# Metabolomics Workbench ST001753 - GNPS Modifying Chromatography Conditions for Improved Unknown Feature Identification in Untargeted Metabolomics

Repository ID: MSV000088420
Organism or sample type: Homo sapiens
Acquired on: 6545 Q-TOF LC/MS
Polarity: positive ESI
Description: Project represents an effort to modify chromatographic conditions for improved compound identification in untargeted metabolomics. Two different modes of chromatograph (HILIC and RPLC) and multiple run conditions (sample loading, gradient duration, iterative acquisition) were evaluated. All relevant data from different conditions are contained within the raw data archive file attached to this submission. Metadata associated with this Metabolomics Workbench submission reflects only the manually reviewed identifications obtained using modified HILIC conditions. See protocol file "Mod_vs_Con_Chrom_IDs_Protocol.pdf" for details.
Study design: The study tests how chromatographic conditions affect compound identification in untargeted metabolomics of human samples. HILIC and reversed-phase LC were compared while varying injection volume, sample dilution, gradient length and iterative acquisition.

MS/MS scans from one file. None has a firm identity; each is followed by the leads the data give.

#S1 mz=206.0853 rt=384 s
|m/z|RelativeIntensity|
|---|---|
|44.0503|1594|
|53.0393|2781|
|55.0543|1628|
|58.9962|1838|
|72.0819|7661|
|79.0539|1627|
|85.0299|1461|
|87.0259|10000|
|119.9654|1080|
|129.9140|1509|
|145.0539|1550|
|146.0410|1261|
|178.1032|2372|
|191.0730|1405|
Low-mass fragments fit 72.0819 C4H10N+, 55.0543 C4H7+, 53.0393 C4H5+, 44.0503 C2H6N+. Ranked ion formulas (unconfirmed): C8H16NO3S+ (61% of fragment height). The first would be C8H15NO3S as [M+H]+. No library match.

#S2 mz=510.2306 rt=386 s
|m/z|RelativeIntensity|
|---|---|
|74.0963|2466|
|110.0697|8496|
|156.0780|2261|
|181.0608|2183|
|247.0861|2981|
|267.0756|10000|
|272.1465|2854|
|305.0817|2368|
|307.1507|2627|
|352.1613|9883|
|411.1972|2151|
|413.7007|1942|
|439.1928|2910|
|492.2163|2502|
Mass differences fit C8H13NO5 to 307.1507. Low-mass fragments fit 74.0963 C4H12N+. No confident formula. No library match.

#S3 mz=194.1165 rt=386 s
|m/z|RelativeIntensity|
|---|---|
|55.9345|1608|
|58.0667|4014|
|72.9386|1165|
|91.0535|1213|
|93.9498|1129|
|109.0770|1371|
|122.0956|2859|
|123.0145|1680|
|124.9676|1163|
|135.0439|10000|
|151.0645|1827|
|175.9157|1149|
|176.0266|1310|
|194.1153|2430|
Mass differences fit C3H9N to 135.0439. C11H16NO2+; most likely C11H15NO2 as [M+H]+. No structure assigned. Some main peaks are unassigned, so the spectrum may be mixed.

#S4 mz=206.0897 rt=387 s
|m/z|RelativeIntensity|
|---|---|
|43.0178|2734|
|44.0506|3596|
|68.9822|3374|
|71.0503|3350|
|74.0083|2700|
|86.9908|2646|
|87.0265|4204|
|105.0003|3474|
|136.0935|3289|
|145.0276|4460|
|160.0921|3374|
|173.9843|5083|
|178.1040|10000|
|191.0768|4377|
Low-mass fragments fit 71.0503 C4H7O+, 44.0506 C2H6N+, 43.0178 C2H3O+. No confident formula. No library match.

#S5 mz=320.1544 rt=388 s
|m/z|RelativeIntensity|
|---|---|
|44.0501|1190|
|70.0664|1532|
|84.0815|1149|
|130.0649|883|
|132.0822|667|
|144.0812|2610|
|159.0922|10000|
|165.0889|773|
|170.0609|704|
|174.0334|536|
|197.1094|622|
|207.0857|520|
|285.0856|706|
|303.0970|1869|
Low-mass fragments fit 144.0812 C10H10N+, 130.0649 C9H8N+, 84.0815 C5H10N+, 44.0501 C2H6N+. No confident formula. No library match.

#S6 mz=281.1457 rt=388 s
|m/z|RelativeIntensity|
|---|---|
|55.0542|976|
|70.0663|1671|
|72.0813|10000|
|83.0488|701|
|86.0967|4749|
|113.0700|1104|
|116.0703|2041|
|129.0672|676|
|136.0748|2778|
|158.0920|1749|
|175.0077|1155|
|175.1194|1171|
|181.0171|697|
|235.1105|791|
Low-mass fragments fit 116.0703 C5H10NO2+, 86.0967 C5H12N+, 72.0813 C4H10N+, 55.0542 C4H7+. No confident formula. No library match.

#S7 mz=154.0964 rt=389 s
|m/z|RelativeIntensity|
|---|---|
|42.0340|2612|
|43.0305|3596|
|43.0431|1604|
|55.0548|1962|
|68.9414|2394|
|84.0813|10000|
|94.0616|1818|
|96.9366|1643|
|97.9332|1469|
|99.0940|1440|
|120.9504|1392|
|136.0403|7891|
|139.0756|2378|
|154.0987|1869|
Low-mass fragments fit 84.0813 C5H10N+, 55.0548 C4H7+, 42.0340 C2H4N+. No confident formula. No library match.

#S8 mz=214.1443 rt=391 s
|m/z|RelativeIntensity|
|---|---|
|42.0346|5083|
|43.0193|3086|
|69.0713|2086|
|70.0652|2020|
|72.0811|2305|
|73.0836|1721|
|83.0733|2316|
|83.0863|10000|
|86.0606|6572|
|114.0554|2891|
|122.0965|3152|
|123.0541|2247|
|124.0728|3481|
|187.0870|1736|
C11H20NO3+; most likely C11H19NO3 as [M+H]+. No structure assigned. (p = 0.72)

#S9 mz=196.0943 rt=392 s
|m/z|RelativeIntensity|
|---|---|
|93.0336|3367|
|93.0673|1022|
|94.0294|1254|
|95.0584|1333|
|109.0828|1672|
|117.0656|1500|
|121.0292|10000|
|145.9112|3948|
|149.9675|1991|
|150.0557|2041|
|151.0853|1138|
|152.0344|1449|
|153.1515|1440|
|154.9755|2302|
No confident formula. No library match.

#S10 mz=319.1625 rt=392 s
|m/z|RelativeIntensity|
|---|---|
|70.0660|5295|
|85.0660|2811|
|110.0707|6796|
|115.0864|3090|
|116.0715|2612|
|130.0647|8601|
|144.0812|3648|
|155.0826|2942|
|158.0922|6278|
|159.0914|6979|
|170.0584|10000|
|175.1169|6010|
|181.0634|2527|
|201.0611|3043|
Low-mass fragments fit 130.0647 C9H8N+, 116.0715 C5H10NO2+, 115.0864 C5H11N2O+, 70.0660 C4H8N+. No confident formula. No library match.

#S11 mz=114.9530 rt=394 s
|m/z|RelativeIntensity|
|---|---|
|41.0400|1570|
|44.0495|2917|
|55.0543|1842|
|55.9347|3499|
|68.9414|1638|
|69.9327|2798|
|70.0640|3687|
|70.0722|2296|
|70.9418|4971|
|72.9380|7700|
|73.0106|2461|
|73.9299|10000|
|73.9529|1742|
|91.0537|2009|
No confident formula. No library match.

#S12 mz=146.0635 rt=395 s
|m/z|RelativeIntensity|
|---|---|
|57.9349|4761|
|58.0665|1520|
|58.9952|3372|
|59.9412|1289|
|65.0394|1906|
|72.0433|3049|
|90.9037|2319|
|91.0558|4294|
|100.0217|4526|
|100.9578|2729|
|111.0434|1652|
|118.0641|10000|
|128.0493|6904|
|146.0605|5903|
Mass differences fit C2H6O to 100.0217. Low-mass fragments fit 72.0433 C3H6NO+. No confident formula. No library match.

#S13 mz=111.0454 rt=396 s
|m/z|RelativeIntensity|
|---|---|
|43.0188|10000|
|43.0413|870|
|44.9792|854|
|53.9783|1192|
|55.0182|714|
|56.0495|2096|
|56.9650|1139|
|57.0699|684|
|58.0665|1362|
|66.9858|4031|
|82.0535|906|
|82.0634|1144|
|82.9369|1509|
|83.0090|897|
Low-mass fragments fit 55.0182 C3H3O+, 43.0188 C2H3O+. No confident formula. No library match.

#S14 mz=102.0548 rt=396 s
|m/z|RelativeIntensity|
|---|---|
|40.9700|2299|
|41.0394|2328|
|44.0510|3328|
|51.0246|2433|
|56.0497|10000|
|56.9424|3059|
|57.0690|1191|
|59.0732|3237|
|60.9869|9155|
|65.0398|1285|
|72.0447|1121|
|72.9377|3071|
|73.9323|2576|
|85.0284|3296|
Mass differences fit NH3 to 85.0284, CH2O to 72.0447, CH2O2 to 56.0497. C4H8NO2+; most likely C4H7NO2 as [M+H]+. No structure assigned. Some main peaks are unassigned, so the spectrum may be mixed.

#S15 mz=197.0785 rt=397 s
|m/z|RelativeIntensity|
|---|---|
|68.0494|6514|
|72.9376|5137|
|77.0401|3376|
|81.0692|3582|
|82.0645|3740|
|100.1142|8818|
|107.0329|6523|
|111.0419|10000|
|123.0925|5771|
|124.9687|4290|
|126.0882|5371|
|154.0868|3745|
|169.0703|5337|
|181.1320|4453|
Ion formula probably C8H14NaO4+. Some main peaks are unassigned, so the spectrum may be mixed.

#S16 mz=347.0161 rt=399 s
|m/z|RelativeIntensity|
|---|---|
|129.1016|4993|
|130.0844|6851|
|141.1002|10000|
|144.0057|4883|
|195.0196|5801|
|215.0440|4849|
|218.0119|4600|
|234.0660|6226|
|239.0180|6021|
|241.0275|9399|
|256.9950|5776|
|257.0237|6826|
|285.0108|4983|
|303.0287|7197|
No confident formula. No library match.

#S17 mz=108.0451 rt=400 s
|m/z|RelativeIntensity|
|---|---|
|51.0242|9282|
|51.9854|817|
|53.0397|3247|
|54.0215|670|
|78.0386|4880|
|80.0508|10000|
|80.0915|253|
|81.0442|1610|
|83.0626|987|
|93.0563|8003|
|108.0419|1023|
Mass differences fit CO to 80.0508. Ion formula probably C6H6NO+. The call may need more than this one scan.

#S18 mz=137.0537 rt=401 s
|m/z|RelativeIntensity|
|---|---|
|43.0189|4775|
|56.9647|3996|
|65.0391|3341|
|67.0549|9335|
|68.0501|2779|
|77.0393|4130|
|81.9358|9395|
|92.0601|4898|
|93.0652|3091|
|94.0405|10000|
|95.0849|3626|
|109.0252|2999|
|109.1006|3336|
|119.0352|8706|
No confident formula. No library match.

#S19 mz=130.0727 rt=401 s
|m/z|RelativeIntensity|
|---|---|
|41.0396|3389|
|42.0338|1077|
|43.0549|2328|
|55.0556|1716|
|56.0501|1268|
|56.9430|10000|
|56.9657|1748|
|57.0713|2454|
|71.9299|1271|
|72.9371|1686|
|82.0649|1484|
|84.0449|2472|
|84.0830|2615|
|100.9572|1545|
Low-mass fragments fit 84.0449 C4H6NO+, 82.0649 C5H8N+, 56.0501 C3H6N+. No confident formula. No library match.

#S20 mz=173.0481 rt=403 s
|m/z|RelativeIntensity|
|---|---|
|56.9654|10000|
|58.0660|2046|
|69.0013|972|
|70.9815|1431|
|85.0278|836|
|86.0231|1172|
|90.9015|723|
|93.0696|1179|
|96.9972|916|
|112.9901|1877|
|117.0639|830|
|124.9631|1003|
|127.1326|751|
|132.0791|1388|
Low-mass fragments fit 93.0696 C7H9+, 58.0660 C3H8N+. No confident formula. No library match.

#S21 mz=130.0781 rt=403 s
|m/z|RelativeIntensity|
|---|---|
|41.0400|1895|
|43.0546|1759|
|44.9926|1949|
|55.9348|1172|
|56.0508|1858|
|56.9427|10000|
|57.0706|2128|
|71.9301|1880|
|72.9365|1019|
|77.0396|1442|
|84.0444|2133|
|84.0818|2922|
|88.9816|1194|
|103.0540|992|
Low-mass fragments fit 103.0540 C8H7+, 77.0396 C6H5+. No confident formula. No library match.

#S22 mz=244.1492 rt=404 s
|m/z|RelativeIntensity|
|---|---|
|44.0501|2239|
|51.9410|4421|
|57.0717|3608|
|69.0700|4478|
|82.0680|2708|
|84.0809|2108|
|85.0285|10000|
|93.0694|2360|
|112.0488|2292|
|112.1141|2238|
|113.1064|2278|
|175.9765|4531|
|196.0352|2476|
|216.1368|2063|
Low-mass fragments fit 93.0694 C7H9+, 84.0809 C5H10N+, 69.0700 C5H9+, 44.0501 C2H6N+. No confident formula. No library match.

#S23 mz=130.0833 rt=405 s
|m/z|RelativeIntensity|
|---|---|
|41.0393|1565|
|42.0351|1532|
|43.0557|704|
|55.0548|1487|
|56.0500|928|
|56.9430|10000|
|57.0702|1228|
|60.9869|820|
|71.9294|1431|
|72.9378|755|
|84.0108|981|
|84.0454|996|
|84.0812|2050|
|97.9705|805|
Low-mass fragments fit 57.0702 C4H9+, 55.0548 C4H7+. No confident formula. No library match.

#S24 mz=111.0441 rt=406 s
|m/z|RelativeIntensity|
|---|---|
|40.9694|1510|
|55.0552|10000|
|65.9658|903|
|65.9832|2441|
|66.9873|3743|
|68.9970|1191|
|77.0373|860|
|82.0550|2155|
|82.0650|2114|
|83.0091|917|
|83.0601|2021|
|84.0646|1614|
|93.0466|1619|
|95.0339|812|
Mass differences fit C3H6 to 68.9970. Ion formula probably C6H7O2+. Some main peaks are unassigned, so the spectrum may be mixed.

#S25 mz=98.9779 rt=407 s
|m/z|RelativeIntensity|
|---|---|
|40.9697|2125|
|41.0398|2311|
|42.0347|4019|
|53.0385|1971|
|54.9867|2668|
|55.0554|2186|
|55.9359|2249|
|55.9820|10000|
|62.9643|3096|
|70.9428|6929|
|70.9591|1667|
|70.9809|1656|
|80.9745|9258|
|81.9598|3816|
Reads as inorganic or metal-containing ion. (p = 0.80)

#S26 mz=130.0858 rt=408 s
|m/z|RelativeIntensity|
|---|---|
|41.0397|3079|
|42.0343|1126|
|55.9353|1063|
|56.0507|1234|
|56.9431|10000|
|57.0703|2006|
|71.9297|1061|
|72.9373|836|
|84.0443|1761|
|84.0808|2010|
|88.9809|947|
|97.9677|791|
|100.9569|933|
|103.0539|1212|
Mass differences fit CH2O2 to 84.0808, C2H6O to 84.0443. Low-mass fragments fit 84.0808 C5H10N+, 84.0443 C4H6NO+, 57.0703 C4H9+, 42.0343 C2H4N+, 41.0397 C3H5+. No confident formula. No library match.

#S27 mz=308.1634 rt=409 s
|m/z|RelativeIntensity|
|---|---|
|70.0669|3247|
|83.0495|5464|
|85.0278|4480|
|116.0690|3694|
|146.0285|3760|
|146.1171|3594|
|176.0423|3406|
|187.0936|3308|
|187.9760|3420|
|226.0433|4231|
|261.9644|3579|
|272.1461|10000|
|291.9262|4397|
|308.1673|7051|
Low-mass fragments fit 85.0278 C4H5O2+. No confident formula. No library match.

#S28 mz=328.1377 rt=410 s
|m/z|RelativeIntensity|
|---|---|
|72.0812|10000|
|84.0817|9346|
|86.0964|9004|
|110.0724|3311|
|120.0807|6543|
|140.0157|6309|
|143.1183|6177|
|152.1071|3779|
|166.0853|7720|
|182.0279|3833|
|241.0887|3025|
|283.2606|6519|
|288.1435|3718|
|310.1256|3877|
Mass differences fit H2O to 310.1256, C6H10O5 to 166.0853. Low-mass fragments fit 143.1183 C7H15N2O+, 120.0807 C8H10N+, 86.0964 C5H12N+, 84.0817 C5H10N+, 72.0812 C4H10N+. No confident formula. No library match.

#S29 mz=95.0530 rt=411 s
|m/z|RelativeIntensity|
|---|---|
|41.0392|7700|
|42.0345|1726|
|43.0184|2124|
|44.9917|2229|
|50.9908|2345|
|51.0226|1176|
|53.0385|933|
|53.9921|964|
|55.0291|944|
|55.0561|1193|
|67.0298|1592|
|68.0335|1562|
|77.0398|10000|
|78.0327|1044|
No confident formula. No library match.
